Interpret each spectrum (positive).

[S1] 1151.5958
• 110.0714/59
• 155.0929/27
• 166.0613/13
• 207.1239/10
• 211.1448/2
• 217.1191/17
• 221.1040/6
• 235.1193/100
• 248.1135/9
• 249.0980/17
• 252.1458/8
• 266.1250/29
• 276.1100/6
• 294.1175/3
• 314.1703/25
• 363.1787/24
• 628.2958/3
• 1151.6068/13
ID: Low-mass fragments fit 155.0929 C6H11N4O+, 110.0714 C5H8N3+. Retention 98 s.

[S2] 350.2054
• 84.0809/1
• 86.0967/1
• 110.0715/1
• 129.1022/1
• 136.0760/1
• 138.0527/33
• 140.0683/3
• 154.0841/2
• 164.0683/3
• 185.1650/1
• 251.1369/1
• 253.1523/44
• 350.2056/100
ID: Likely formula C16H29N3O4 ([M+Na]+, ion C16H29N3NaO4+). Retention 94 s.
Fragment ions: 138.0527 = C5H9NNaO2+; 140.0683 = C5H11NNaO2+; 154.0841 = C6H13NNaO2+; 164.0683 = C7H11NNaO2+; 253.1523 = C11H22N2NaO3+ (loss of C5H7NO); 350.2056 = C16H29N3NaO4+ (precursor)
Ranked candidates for C16H29N3O4 [M+Na]+: Val-Leu-Pro, CC(C)CC(NC(=O)C(N)C(C)C)C(=O)N1CCCC1C(=O)O 0.22; Val-Ile-Pro, CCC(C)C(NC(=O)C(N)C(C)C)C(=O)N1CCCC1C(=O)O 0.14; something else 0.64

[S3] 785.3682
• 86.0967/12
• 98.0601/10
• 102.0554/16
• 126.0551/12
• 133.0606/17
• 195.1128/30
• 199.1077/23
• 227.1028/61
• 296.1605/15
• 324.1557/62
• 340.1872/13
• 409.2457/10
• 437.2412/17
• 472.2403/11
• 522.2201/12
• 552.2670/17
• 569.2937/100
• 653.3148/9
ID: Likely formula C33H52N8O14 ([M+H]+, ion C33H53N8O14+). Retention 107 s.
Fragment ions: 86.0967 = C5H12N+; 98.0601 = C5H8NO+; 102.0554 = C4H8NO2+; 126.0551 = C6H8NO2+; 133.0606 = C4H9N2O3+; 195.1128 = C10H15N2O2+; 199.1077 = C9H15N2O3+; 227.1028 = C10H15N2O4+; 296.1605 = C14H22N3O4+; 653.3148 = C29H45N6O11+

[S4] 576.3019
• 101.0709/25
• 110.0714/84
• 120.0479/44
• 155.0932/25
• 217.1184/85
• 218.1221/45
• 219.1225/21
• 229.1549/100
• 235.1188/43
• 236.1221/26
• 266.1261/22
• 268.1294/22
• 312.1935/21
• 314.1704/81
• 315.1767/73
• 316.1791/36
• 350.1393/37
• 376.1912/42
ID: Low-mass fragments fit 110.0714 C5H8N3+, 101.0709 C4H9N2O+. Retention 96 s.

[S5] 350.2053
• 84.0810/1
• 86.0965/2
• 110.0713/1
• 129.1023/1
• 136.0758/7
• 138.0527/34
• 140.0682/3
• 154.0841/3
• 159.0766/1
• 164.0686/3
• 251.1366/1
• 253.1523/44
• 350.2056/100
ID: Likely formula C16H29N3O4 ([M+Na]+, ion C16H29N3NaO4+). Retention 87 s.
Fragment ions: 86.0965 = C5H12N+; 136.0758 = C8H10NO+; 138.0527 = C5H9NNaO2+; 140.0682 = C5H11NNaO2+; 154.0841 = C6H13NNaO2+; 164.0686 = C7H11NNaO2+; 253.1523 = C11H22N2NaO3+ (loss of C5H7NO); 350.2056 = C16H29N3NaO4+ (precursor)
Ranked candidates for C16H29N3O4 [M+Na]+: Val-Leu-Pro, CC(C)CC(NC(=O)C(N)C(C)C)C(=O)N1CCCC1C(=O)O 0.22; Val-Ile-Pro, CCC(C)C(NC(=O)C(N)C(C)C)C(=O)N1CCCC1C(=O)O 0.14; something else 0.64

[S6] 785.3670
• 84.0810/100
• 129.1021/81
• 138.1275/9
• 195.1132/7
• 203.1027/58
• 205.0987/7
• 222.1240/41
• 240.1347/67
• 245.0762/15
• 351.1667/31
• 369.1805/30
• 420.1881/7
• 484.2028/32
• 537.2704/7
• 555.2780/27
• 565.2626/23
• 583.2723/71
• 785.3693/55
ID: Likely formula C33H52N8O14 ([M+H]+, ion C33H53N8O14+). Retention 89 s.
Fragment ions: 84.0810 = C5H10N+; 129.1021 = C6H13N2O+; 138.1275 = C9H16N+; 195.1132 = C10H15N2O2+; 203.1027 = C8H15N2O4+; 222.1240 = C11H16N3O2+; 240.1347 = C11H18N3O3+; 245.0762 = C9H13N2O6+; 785.3693 = C33H53N8O14+ (precursor)
Ranked candidates for C33H52N8O14 [M+H]+: CC(C)C(NC(=O)C(CC(=O)O)NC(=O)C(CCC(=O)O)NC(=O)C(CCCCN)NC(=O)C1CCC(=O)N1)C(=O)N1CCCC1C(=O)NC(CO)C(=O)O (in silico) 0.17; something else 0.83

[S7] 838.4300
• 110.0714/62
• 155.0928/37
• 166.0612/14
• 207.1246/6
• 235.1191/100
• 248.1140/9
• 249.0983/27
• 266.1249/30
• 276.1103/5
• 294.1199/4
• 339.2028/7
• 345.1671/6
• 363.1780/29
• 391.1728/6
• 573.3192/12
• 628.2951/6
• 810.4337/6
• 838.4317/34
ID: Low-mass fragments fit 155.0928 C6H11N4O+, 110.0714 C5H8N3+. Retention 104 s.

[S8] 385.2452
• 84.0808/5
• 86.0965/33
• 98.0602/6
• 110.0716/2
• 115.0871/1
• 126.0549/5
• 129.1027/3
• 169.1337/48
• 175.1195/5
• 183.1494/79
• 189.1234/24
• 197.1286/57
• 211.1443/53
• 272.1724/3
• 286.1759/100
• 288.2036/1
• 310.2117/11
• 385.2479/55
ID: Low-mass fragments fit 98.0602 C5H8NO+, 86.0965 C5H12N+. Candidate ion formulas, none certain: C18H33N4O5+ (100% of fragment height). Retention 93 s.

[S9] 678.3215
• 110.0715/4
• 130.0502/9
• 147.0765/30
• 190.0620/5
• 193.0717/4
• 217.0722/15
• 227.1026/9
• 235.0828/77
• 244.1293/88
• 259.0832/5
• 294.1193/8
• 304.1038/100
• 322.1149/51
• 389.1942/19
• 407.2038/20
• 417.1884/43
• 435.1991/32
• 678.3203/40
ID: Ion formula probably C29H44N9O10+. Class: Polypeptides. Retention 87 s.
Fragment ions: 110.0715 = C5H8N3+; 130.0502 = C5H8NO3+; 147.0765 = C5H11N2O3+; 190.0620 = C9H8N3O2+; 217.0722 = C10H9N4O2+; 227.1026 = C10H15N2O4+; 244.1293 = C10H18N3O4+; 259.0832 = C12H11N4O3+; 678.3203 = C29H44N9O10+ (precursor)

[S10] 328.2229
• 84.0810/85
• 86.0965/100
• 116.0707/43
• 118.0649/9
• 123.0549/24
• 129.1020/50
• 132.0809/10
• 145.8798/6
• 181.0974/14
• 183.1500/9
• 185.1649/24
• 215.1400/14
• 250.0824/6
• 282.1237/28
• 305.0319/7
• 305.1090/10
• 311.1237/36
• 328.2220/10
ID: Ion formula probably C16H30N3O4+. Retention 92 s.
Fragment ions: 84.0810 = C5H10N+; 86.0965 = C5H12N+; 116.0707 = C5H10NO2+; 118.0649 = C8H8N+; 123.0549 = C6H7N2O+; 129.1020 = C6H13N2O+; 132.0809 = C9H10N+; 181.0974 = C9H13N2O2+; 183.1500 = C10H19N2O+; 185.1649 = C10H21N2O+; 215.1400 = C10H19N2O3+; 328.2220 = C16H30N3O4+ (precursor)
Ranked candidates for C16H29N3O4 [M+H]+: Leu-Val-Pro, CC(C)CC(N)C(=O)NC(C(=O)N1CCCC1C(=O)O)C(C)C 0.11; Ile-Val-Pro, CCC(C)C(N)C(=O)NC(C(=O)N1CCCC1C(=O)O)C(C)C 0.08; Val-Ile-Pro, CCC(C)C(NC(=O)C(N)C(C)C)C(=O)N1CCCC1C(=O)O 0.06; C=C(NC(=O)C(N)C(C)CC)C(=O)NC(C(=O)OC)C(C)CC (in silico) 0.03; something else 0.72

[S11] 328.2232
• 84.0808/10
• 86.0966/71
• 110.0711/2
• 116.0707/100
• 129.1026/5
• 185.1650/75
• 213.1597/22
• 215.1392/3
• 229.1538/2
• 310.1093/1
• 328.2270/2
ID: Tentatively Leu-Val-Pro, CC(C)CC(N)C(=O)NC(C(=O)N1CCCC1C(=O)O)C(C)C or a related isomer (C16H29N3O4, [M+H]+). Retention 98 s.
Fragment ions: 84.0808 = C5H10N+; 86.0966 = C5H12N+; 116.0707 = C5H10NO2+; 129.1026 = C6H13N2O+; 185.1650 = C10H21N2O+; 213.1597 = C11H21N2O2+; 328.2270 = C16H30N3O4+ (precursor)
Ranked candidates for C16H29N3O4 [M+H]+: Ile-Val-Pro, CCC(C)C(N)C(=O)NC(C(=O)N1CCCC1C(=O)O)C(C)C 0.10; Val-Ile-Pro, CCC(C)C(NC(=O)C(N)C(C)C)C(=O)N1CCCC1C(=O)O 0.08; Leu-Val-Pro, CC(C)CC(N)C(=O)NC(C(=O)N1CCCC1C(=O)O)C(C)C 0.06; Val-Leu-Pro, CC(C)CC(NC(=O)C(N)C(C)C)C(=O)N1CCCC1C(=O)O 0.04; something else 0.72

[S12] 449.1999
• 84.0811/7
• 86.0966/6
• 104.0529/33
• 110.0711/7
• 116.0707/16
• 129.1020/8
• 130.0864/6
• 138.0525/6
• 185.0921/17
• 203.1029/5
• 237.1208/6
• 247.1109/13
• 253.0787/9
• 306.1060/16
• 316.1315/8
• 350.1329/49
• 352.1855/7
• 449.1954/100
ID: Low-mass fragments fit 116.0707 C5H10NO2+, 110.0711 C5H8N3+, 86.0966 C5H12N+, 84.0811 C5H10N+. Retention 97 s.

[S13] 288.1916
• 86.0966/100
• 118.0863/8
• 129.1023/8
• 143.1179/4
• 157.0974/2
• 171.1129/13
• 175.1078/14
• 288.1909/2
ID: Tentatively Ile-Gly-Val, CCC(C)C(N)C(=O)NCC(=O)NC(C(=O)O)C(C)C or a related isomer (C13H25N3O4, [M+H]+). Retention 103 s.
Fragment ions: 86.0966 = C5H12N+; 118.0863 = C5H12NO2+; 129.1023 = C6H13N2O+; 143.1179 = C7H15N2O+; 171.1129 = C8H15N2O2+; 175.1078 = C7H15N2O3+; 288.1909 = C13H26N3O4+ (precursor)
Ranked candidates for C13H25N3O4 [M+H]+: Ile-Gly-Val, CCC(C)C(N)C(=O)NCC(=O)NC(C(=O)O)C(C)C 0.57; Leu-Gly-Val, CC(C)CC(N)C(=O)NCC(=O)NC(C(=O)O)C(C)C 0.06; something else 0.37

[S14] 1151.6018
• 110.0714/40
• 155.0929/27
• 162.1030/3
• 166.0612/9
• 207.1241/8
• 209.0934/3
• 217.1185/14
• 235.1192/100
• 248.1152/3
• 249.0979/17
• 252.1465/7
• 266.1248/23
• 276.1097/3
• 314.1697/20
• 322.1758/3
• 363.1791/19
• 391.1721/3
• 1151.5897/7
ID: Low-mass fragments fit 155.0929 C6H11N4O+, 110.0714 C5H8N3+. Retention 99 s.

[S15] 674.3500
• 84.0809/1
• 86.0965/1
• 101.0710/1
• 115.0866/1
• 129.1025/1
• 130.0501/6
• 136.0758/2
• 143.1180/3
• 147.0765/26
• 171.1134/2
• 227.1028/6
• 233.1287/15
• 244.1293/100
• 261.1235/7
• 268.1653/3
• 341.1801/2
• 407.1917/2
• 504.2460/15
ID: Tentatively CC(N)C(=O)NC(C(=O)N1CCCC1C(=O)NC(Cc1ccc(O)cc1)C(=O)N1CCCC1C(=O)NC(CCC(N)=O)C(=O)O)C(C)C or a related isomer (C32H47N7O9, [M+H]+). Retention 103 s.
Fragment ions: 130.0501 = C5H8NO3+; 147.0765 = C5H11N2O3+; 227.1028 = C10H15N2O4+; 233.1287 = C13H17N2O2+; 244.1293 = C10H18N3O4+; 261.1235 = C14H17N2O3+; 504.2460 = C24H34N5O7+
Ranked candidates for C32H47N7O9 [M+H]+: CC(N)C(=O)NC(C(=O)N1CCCC1C(=O)NC(Cc1ccc(O)cc1)C(=O)N1CCCC1C(=O)NC(CCC(N)=O)C(=O)O)C(C)C 0.52; something else 0.48

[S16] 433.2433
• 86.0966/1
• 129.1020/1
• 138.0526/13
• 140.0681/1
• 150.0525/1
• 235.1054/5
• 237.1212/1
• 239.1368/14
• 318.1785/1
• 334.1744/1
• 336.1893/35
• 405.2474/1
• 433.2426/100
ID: Tentatively CC(C)C(N)C(=O)NC(C(=O)N1CCCC1C(=O)N1CCCC1C(=O)O)C(C)C or a related isomer (C20H34N4O5, [M+Na]+). Retention 85 s.
Fragment ions: 138.0526 = C5H9NNaO2+; 150.0525 = C6H9NNaO2+; 235.1054 = C10H16N2NaO3+; 239.1368 = C10H20N2NaO3+; 336.1893 = C15H27N3NaO4+ (loss of C5H7NO); 433.2426 = C20H34N4NaO5+ (precursor)
Ranked candidates for C20H34N4O5 [M+Na]+: CC(C)C(N)C(=O)NC(C(=O)N1CCCC1C(=O)N1CCCC1C(=O)O)C(C)C 0.67; something else 0.33

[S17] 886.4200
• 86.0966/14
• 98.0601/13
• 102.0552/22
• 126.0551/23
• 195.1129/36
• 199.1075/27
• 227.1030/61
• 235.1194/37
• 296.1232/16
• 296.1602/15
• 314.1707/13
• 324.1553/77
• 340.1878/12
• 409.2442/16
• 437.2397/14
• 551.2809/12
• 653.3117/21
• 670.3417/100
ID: Low-mass fragments fit 102.0552 C4H8NO2+, 86.0966 C5H12N+. Retention 110 s.

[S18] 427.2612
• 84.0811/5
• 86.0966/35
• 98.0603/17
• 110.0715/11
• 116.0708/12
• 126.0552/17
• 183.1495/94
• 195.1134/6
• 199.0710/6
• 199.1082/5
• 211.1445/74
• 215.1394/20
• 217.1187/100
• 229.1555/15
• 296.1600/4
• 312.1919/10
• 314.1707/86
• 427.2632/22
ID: Low-mass fragments fit 126.0552 C6H8NO2+, 116.0708 C5H10NO2+, 98.0603 C5H8NO+, 86.0966 C5H12N+, 84.0811 C5H10N+. Retention 85 s.

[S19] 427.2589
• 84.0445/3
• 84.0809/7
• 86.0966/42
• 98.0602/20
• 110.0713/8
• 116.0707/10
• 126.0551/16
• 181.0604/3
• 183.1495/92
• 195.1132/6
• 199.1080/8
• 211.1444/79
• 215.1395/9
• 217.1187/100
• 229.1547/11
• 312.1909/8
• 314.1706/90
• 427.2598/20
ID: Low-mass fragments fit 126.0551 C6H8NO2+, 116.0707 C5H10NO2+, 110.0713 C5H8N3+, 98.0602 C5H8NO+, 86.0966 C5H12N+, 84.0809 C5H10N+. Retention 84 s.

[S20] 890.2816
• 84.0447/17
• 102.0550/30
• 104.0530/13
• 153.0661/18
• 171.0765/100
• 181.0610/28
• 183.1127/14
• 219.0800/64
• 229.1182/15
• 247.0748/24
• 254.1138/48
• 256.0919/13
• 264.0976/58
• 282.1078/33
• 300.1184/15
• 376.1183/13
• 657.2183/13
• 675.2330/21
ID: Low-mass fragments fit 171.0765 C7H11N2O3+, 153.0661 C7H9N2O2+, 102.0550 C4H8NO2+, 84.0447 C4H6NO+. Retention 111 s.

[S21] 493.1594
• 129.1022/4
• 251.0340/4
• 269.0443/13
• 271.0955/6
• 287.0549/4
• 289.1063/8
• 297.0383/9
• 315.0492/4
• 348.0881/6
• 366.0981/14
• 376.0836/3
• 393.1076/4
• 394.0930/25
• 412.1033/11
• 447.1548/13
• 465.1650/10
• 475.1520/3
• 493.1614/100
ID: Precursor loses CO to 465.1650, CH2O2 to 447.1548. Candidate ion formulas, none certain: C26H25N2O8+ (100% of fragment height). Retention 92 s.

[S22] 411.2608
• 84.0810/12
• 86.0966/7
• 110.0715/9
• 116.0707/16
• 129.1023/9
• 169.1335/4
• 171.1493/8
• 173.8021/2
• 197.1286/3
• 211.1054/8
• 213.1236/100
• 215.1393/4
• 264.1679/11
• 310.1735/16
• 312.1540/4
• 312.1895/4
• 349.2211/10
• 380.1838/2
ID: Tentatively CC(C)C(N)C(=O)NC(C(=O)N1CCCC1C(=O)N1CCCC1C(=O)O)C(C)C or a related isomer (C20H34N4O5, [M+H]+). Retention 89 s.
Fragment ions: 84.0810 = C5H10N+; 86.0966 = C5H12N+; 110.0715 = C5H8N3+; 116.0707 = C5H10NO2+; 129.1023 = C6H13N2O+; 171.1493 = C9H19N2O+; 213.1236 = C10H17N2O3+
Ranked candidates for C20H34N4O5 [M+H]+: CC(C)C(N)C(=O)NC(C(=O)N1CCCC1C(=O)N1CCCC1C(=O)O)C(C)C 0.68; something else 0.32

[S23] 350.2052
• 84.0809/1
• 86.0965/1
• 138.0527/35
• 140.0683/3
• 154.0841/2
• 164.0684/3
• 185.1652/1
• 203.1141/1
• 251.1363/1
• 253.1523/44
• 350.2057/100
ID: Likely formula C16H29N3O4 ([M+Na]+, ion C16H29N3NaO4+). Retention 99 s.
Fragment ions: 138.0527 = C5H9NNaO2+; 140.0683 = C5H11NNaO2+; 154.0841 = C6H13NNaO2+; 164.0684 = C7H11NNaO2+; 253.1523 = C11H22N2NaO3+ (loss of C5H7NO); 350.2057 = C16H29N3NaO4+ (precursor)
Ranked candidates for C16H29N3O4 [M+Na]+: Val-Leu-Pro, CC(C)CC(NC(=O)C(N)C(C)C)C(=O)N1CCCC1C(=O)O 0.22; Val-Ile-Pro, CCC(C)C(NC(=O)C(N)C(C)C)C(=O)N1CCCC1C(=O)O 0.14; something else 0.64

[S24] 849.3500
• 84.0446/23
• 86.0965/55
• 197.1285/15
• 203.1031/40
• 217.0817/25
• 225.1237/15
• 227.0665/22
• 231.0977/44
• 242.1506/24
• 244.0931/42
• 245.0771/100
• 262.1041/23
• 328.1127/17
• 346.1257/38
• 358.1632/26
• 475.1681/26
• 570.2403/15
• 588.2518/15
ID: Likely formula C33H52N8O18 ([M+H]+, ion C33H53N8O18+). Retention 91 s.
Fragment ions: 84.0446 = C4H6NO+; 86.0965 = C5H12N+; 197.1285 = C10H17N2O2+; 203.1031 = C8H15N2O4+; 217.0817 = C8H13N2O5+; 225.1237 = C11H17N2O3+; 227.0665 = C9H11N2O5+; 231.0977 = C9H15N2O5+; 242.1506 = C11H20N3O3+; 244.0931 = C9H14N3O5+; 245.0771 = C9H13N2O6+

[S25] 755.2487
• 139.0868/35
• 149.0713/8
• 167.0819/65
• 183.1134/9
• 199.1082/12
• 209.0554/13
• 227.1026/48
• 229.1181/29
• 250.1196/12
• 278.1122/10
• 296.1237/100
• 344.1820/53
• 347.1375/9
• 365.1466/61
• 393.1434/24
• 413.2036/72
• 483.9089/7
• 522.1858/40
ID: Low-mass fragments fit 167.0819 C8H11N2O2+, 139.0868 C7H11N2O+. Retention 85 s.

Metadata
Source: Bacillus subtilis
Mass spectrometer: Q Exactive
Preparation in this study: Cultures in LB at 30 C for 18 h; cells quenched in cold methanol, sonicated, dried, resuspended in 50% methanol with 1% formic acid; C18 Kinetex column, Q-Exactive positive DDA, resolution 17,500.
This injection: medium: LB
Dataset: Bacilus subtilis fungus interaction II
